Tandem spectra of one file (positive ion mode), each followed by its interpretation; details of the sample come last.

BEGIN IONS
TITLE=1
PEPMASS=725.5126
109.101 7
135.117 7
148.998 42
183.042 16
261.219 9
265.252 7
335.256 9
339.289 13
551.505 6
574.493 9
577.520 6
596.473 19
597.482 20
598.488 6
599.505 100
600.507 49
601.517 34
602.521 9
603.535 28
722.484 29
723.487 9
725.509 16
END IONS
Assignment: Ion formula probably C41H74O8P+. This ion alone may not settle the call. Observed at 10.0 min.
Peak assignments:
  109.101 = C8H13+
  135.117 = C10H15+
  148.998 = C4H6O4P+
  261.219 = C18H29O+
  265.252 = C18H33O+
  335.256 = C21H35O3+
  339.289 = C21H39O3+
  551.505 = C35H67O4+
  577.520 = C37H69O4+
  599.505 = C39H67O4+
  601.517 = C39H69O4+
  603.535 = C39H71O4+
  725.509 = C41H74O8P+ precursor

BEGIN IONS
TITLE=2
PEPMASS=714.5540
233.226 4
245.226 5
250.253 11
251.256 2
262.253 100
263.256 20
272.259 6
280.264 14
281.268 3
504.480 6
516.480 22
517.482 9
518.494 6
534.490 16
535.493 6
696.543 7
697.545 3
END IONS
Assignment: Tentatively the lipid HexCer 34:2;O3 (C40H75NO9, [M+H]+). Observed at 10.0 min.
Peak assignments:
  245.226 = C18H29+
  250.253 = C17H32N+
  262.253 = C18H32N+
  272.259 = C16H34NO2+
  280.264 = C18H34NO+
  504.480 = C33H62NO2+
  516.480 = C34H62NO2+
  518.494 = C34H64NO2+
  534.490 = C34H64NO3+
  696.543 = C40H74NO8+ (H2O lost)

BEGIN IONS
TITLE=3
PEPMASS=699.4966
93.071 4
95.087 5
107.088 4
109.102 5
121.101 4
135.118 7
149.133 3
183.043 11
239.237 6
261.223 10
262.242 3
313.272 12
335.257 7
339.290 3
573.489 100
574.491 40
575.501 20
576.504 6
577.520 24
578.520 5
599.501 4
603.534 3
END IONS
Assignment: Likely CCC=CCC=CCC=CCCCCCCCC(=O)OC(COC(=O)CCCCCCCCCCCCCCC)COP(=O)(O)OCC or a close isomer (C39H71O8P, [M+H]+). Observed at 10.1 min.
Peak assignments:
  109.102 = C8H13+
  121.101 = C9H13+
  135.118 = C10H15+
  239.237 = C16H31O+
  261.223 = C18H29O+
  313.272 = C19H37O3+
  335.257 = C21H35O3+
  573.489 = C37H65O4+
  575.501 = C37H67O4+
  577.520 = C37H69O4+
  599.501 = C39H67O4+ (H5O4P lost)
Chance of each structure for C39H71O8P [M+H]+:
  CCC=CCC=CCC=CCCCCCCCC(=O)OC(COC(=O)CCCCCCCCCCCCCCC)COP(=O)(O)OCC 32%
  something else 68%

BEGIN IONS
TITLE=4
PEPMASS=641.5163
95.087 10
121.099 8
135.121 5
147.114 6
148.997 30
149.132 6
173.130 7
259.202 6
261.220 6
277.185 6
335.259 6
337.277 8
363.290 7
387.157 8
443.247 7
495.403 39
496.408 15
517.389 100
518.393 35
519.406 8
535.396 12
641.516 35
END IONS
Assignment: Ion formula probably C41H69O5+. Observed at 10.1 min.
Peak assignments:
  121.099 = C9H13+
  149.132 = C11H17+
  173.130 = C13H17+
  259.202 = C18H27O+
  261.220 = C18H29O+
  335.259 = C21H35O3+
  337.277 = C21H37O3+
  363.290 = C23H39O3+
  495.403 = C30H55O5+
  517.389 = C32H53O5+
  519.406 = C32H55O5+
  641.516 = C41H69O5+ precursor

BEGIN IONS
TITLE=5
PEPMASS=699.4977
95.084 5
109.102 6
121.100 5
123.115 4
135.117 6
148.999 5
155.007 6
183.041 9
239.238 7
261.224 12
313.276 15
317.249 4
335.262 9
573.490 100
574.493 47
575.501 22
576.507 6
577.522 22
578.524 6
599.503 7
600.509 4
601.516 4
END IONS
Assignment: Likely CCC=CCC=CCC=CCCCCCCCC(=O)OC(COC(=O)CCCCCCCCCCCCCCC)COP(=O)(O)OCC or a close isomer (C39H71O8P, [M+H]+). Observed at 10.1 min.
Peak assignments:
  95.084 = C7H11+
  109.102 = C8H13+
  121.100 = C9H13+
  135.117 = C10H15+
  148.999 = C4H6O4P+
  239.238 = C16H31O+
  313.276 = C19H37O3+
  317.249 = C21H33O2+
  573.490 = C37H65O4+
  575.501 = C37H67O4+
  577.522 = C37H69O4+
  599.503 = C39H67O4+ (H5O4P lost)
Chance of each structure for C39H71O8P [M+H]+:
  CCC=CCC=CCC=CCCCCCCCC(=O)OC(COC(=O)CCCCCCCCCCCCCCC)COP(=O)(O)OCC 32%
  something else 68%

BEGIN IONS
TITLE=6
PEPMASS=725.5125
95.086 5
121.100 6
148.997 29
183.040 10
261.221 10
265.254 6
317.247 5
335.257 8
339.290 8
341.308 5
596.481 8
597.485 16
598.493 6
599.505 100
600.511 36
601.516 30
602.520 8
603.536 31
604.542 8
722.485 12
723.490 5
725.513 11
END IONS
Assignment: C41H74O8P+; most likely C41H73O8P as [M+H]+. No structure assigned. Observed at 10.2 min.
Peak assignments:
  95.086 = C7H11+
  121.100 = C9H13+
  148.997 = C4H6O4P+
  183.040 = C5H12O5P+
  261.221 = C18H29O+
  265.254 = C18H33O+
  317.247 = C21H33O2+
  335.257 = C21H35O3+
  339.290 = C21H39O3+
  341.308 = C21H41O3+
  599.505 = C39H67O4+
  603.536 = C39H71O4+
  725.513 = C41H74O8P+ precursor
Chance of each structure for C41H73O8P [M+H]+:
  CCCCCC=CCC=CCCCCCCCC(=O)OCC(COP(=O)(O)OCC)OC(=O)CCCCCCCC=CCC=CCCCCC 30%
  CCC=CCC=CCC=CCCCCCCCCCC(=O)OC(COC(=O)CCCCCCCC=CCCCCCC)COP(=O)(O)OCC 9%
  something else 61%

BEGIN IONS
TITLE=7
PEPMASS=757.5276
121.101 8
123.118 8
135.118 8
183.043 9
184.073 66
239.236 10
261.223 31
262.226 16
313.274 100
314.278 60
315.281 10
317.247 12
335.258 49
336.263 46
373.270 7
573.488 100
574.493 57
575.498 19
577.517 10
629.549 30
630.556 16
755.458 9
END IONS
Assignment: Fragments with one fitting formula: 135.118 C10H15+, 123.118 C9H15+, 121.101 C9H13+. Observed at 10.2 min.

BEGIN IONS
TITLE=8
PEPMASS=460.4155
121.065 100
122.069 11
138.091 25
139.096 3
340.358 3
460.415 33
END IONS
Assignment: Likely N-Docosanoyltyramine, CCCCCCCCCCCCCCCCCCCCCC(=O)NCCc1ccc(O)cc1 or a close isomer (C30H53NO2, [M+H]+). Observed at 10.3 min.
Peak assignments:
  121.065 = C8H9O+
  138.091 = C8H12NO+
  460.415 = C30H54NO2+ precursor
Chance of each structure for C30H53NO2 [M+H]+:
  N-Docosanoyltyramine, CCCCCCCCCCCCCCCCCCCCCC(=O)NCCc1ccc(O)cc1 50%
  something else 50%

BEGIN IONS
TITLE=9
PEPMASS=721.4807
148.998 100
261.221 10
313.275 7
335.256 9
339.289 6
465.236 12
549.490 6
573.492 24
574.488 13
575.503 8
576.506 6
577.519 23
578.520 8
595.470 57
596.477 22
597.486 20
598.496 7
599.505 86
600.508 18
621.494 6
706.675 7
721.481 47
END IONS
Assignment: C39H71NaO8P+; most likely C39H71O8P as [M+Na]+. No structure assigned. Observed at 10.4 min.
Peak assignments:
  313.275 = C19H37O3+
  465.236 = C23H39NaO6P+
  597.486 = C37H66NaO4+
  599.505 = C37H68NaO4+
  721.481 = C39H71NaO8P+ precursor
Chance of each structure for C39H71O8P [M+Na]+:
  CCC=CCC=CCC=CCCCCCCCC(=O)OC(COC(=O)CCCCCCCCCCCCCCC)COP(=O)(O)OCC 30%
  CCCCCC=CCCCCCCCC(=O)OCC(COP(=O)(O)OCC)OC(=O)CCCCCCCC=CCC=CCCCCCC 5%
  CCC=CCC=CCC=CCCCCCCCCCC(=O)OC(COC(=O)CCCCCCCCCCCCC)COP(=O)(O)OCC 4%
  something else 61%

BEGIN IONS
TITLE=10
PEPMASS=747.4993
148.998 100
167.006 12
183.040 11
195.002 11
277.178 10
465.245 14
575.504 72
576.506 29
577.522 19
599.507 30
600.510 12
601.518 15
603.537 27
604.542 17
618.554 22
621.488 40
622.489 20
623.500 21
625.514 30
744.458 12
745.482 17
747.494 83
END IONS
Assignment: Ion formula probably C41H73NaO8P+. This ion alone may not settle the call. Observed at 10.4 min.
Peak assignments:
  167.006 = C2H9NaO5P+
  195.002 = C3H9NaO6P+
  577.522 = C37H69O4+
  599.507 = C39H67O4+
  623.500 = C39H68NaO4+
  747.494 = C41H73NaO8P+ precursor

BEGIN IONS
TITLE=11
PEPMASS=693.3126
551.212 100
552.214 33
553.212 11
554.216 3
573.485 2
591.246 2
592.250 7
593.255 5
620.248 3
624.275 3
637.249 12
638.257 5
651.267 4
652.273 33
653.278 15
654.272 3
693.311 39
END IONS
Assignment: Mass differences fit C4H8 to 637.249. Observed at 10.4 min.

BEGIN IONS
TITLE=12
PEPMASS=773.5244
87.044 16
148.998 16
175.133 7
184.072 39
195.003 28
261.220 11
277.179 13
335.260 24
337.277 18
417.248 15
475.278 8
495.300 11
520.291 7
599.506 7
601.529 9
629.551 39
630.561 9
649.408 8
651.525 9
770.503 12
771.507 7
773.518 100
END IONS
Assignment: Fragments with one fitting formula: 87.044 C4H7O2+. Observed at 10.5 min.

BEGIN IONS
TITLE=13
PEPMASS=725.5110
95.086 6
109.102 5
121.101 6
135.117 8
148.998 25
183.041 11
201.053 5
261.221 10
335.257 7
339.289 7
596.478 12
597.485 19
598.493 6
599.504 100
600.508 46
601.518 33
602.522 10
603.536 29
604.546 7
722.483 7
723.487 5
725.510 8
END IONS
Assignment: C41H74O8P+; most likely C41H73O8P as [M+H]+. No structure assigned. Observed at 10.5 min.
Peak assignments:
  95.086 = C7H11+
  109.102 = C8H13+
  121.101 = C9H13+
  135.117 = C10H15+
  148.998 = C4H6O4P+
  183.041 = C5H12O5P+
  261.221 = C18H29O+
  335.257 = C21H35O3+
  339.289 = C21H39O3+
  599.504 = C39H67O4+
  601.518 = C39H69O4+
  603.536 = C39H71O4+
  725.510 = C41H74O8P+ precursor
Chance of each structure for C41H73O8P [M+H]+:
  CCCCCC=CCC=CCCCCCCCC(=O)OCC(COP(=O)(O)OCC)OC(=O)CCCCCCCC=CCC=CCCCCC 30%
  CCC=CCC=CCC=CCCCCCCCCCC(=O)OC(COC(=O)CCCCCCCC=CCCCCCC)COP(=O)(O)OCC 9%
  something else 61%

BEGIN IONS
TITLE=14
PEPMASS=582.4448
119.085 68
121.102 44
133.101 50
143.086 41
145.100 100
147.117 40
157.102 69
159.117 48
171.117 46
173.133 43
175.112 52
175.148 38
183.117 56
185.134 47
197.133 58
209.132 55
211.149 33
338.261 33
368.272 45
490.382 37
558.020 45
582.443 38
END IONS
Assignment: Fragments with one fitting formula: 121.102 C9H13+. Candidate ion formulas, none certain: C37H60NO4+ (score 0.09, explains 95%). Observed at 10.6 min.

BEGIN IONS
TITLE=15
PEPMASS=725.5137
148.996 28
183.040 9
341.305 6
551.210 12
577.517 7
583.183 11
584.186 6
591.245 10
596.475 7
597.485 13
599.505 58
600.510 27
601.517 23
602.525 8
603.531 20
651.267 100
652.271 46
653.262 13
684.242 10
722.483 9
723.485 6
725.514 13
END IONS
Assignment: Composition C41H74O8P+; not identified further. A better scan would help confirm this. Some main peaks are unassigned, so the spectrum may be mixed. Observed at 10.6 min.

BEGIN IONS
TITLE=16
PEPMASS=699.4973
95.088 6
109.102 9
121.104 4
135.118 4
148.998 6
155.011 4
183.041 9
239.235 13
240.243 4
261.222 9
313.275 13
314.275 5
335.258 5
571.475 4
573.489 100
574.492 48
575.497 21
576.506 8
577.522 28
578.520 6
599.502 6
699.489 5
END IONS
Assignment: Likely CCC=CCC=CCC=CCCCCCCCC(=O)OC(COC(=O)CCCCCCCCCCCCCCC)COP(=O)(O)OCC or a close isomer (C39H71O8P, [M+H]+). Likely class: Glycerophospholipids. Observed at 10.7 min.
Peak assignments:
  109.102 = C8H13+
  135.118 = C10H15+
  148.998 = C4H6O4P+
  183.041 = C5H12O5P+
  239.235 = C16H31O+
  261.222 = C18H29O+
  313.275 = C19H37O3+
  335.258 = C21H35O3+
  573.489 = C37H65O4+
  577.522 = C37H69O4+
  599.502 = C39H67O4+ (H5O4P lost)
  699.489 = C39H72O8P+ precursor
Chance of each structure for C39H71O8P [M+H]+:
  CCC=CCC=CCC=CCCCCCCCC(=O)OC(COC(=O)CCCCCCCCCCCCCCC)COP(=O)(O)OCC 32%
  something else 68%

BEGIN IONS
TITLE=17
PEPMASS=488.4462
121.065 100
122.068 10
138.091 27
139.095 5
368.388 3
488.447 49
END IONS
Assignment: Tentatively N-Tetracosanoyltyramine, CCCCCCCCCCCCCCCCCCCCCCCC(=O)NCCc1ccc(O)cc1 or a related isomer (C32H57NO2, [M+H]+). Observed at 10.8 min.
Peak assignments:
  121.065 = C8H9O+
  138.091 = C8H12NO+
  488.447 = C32H58NO2+ precursor
Chance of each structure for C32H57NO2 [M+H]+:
  N-Tetracosanoyltyramine, CCCCCCCCCCCCCCCCCCCCCCCC(=O)NCCc1ccc(O)cc1 68%
  something else 32%

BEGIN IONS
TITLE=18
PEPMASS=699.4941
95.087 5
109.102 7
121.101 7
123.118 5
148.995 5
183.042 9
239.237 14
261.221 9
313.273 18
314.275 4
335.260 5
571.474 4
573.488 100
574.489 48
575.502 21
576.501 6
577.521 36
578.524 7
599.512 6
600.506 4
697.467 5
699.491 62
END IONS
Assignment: Likely CCC=CCC=CCC=CCCCCCCCC(=O)OC(COC(=O)CCCCCCCCCCCCCCC)COP(=O)(O)OCC or a close isomer (C39H71O8P, [M+H]+). Observed at 10.9 min.
Peak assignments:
  95.087 = C7H11+
  109.102 = C8H13+
  121.101 = C9H13+
  123.118 = C9H15+
  239.237 = C16H31O+
  261.221 = C18H29O+
  313.273 = C19H37O3+
  335.260 = C21H35O3+
  573.488 = C37H65O4+
  575.502 = C37H67O4+
  577.521 = C37H69O4+
  599.512 = C36H72O4P+ (C3O4 lost)
  699.491 = C39H72O8P+ precursor
Chance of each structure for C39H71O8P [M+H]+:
  CCC=CCC=CCC=CCCCCCCCC(=O)OC(COC(=O)CCCCCCCCCCCCCCC)COP(=O)(O)OCC 32%
  something else 68%

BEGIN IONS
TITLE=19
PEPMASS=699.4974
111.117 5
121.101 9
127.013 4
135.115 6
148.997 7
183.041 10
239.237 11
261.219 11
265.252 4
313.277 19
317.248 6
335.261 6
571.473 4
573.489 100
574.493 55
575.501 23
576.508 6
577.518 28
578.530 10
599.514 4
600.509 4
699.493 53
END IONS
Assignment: Likely CCC=CCC=CCC=CCCCCCCCC(=O)OC(COC(=O)CCCCCCCCCCCCCCC)COP(=O)(O)OCC or a close isomer (C39H71O8P, [M+H]+). Observed at 10.9 min.
Peak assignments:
  111.117 = C8H15+
  121.101 = C9H13+
  135.115 = C10H15+
  183.041 = C5H12O5P+
  239.237 = C16H31O+
  261.219 = C18H29O+
  313.277 = C19H37O3+
  317.248 = C21H33O2+
  571.473 = C37H63O4+
  573.489 = C37H65O4+
  575.501 = C37H67O4+
  577.518 = C37H69O4+
  599.514 = C36H72O4P+ (C3O4 lost)
  699.493 = C39H72O8P+ precursor
Chance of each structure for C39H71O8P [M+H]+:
  CCC=CCC=CCC=CCCCCCCCC(=O)OC(COC(=O)CCCCCCCCCCCCCCC)COP(=O)(O)OCC 31%
  something else 69%

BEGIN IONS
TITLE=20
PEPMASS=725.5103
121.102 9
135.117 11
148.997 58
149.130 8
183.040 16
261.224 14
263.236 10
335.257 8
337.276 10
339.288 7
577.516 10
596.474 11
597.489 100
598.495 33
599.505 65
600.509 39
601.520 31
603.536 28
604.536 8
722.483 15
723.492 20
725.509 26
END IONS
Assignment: C41H74O8P+; most likely C41H73O8P as [M+H]+. No structure assigned. Observed at 11.0 min.
Peak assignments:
  121.102 = C9H13+
  135.117 = C10H15+
  183.040 = C5H12O5P+
  263.236 = C18H31O+
  335.257 = C21H35O3+
  337.276 = C21H37O3+
  339.288 = C21H39O3+
  599.505 = C39H67O4+
  601.520 = C39H69O4+
  603.536 = C39H71O4+
  725.509 = C41H74O8P+ precursor
Chance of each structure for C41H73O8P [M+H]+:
  CCCCCC=CCC=CCCCCCCCC(=O)OCC(COP(=O)(O)OCC)OC(=O)CCCCCCCC=CCC=CCCCCC 30%
  CCC=CCC=CCC=CCCCCCCCCCC(=O)OC(COC(=O)CCCCCCCC=CCCCCCC)COP(=O)(O)OCC 7%
  CCCCC=CCC=CCCCCCCCC(=O)OCC(COP(=O)(O)OCC)OC(=O)CCCCCCCC=CCC=CCCCCCC 3%
  something else 60%

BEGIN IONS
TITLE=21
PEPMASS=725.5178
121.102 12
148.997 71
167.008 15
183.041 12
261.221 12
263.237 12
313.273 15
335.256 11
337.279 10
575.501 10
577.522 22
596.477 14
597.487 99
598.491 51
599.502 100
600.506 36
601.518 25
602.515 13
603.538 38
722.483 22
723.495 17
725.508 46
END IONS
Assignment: Mass differences fit C5H7NO3 to 596.477. Fragments with one fitting formula: 121.102 C9H13+. Observed at 11.1 min.

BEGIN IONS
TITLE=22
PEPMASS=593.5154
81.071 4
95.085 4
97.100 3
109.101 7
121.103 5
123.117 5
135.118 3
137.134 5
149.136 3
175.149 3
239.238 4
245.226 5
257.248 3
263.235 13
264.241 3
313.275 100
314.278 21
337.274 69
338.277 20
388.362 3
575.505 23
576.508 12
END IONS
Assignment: Ion formula probably C37H69O5+. Observed at 11.2 min.
Peak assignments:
  81.071 = C6H9+
  95.085 = C7H11+
  109.101 = C8H13+
  121.103 = C9H13+
  123.117 = C9H15+
  137.134 = C10H17+
  245.226 = C18H29+
  263.235 = C18H31O+
  313.275 = C19H37O3+
  337.274 = C21H37O3+
  575.505 = C37H67O4+ (H2O lost)

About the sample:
Source given for the study: food metagenome
Mass spectrometer: maXis
Study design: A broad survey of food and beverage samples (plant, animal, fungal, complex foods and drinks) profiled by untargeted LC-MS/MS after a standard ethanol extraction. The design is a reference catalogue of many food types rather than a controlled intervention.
Setting: solid material, frozen
Extract: ethanol-water (19:1)
Material: Green_garlic_tops
Method: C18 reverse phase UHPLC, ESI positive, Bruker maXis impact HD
Food category: food_source_plant
Study: GFOP - Food - Beverage - Data set 1
Tags: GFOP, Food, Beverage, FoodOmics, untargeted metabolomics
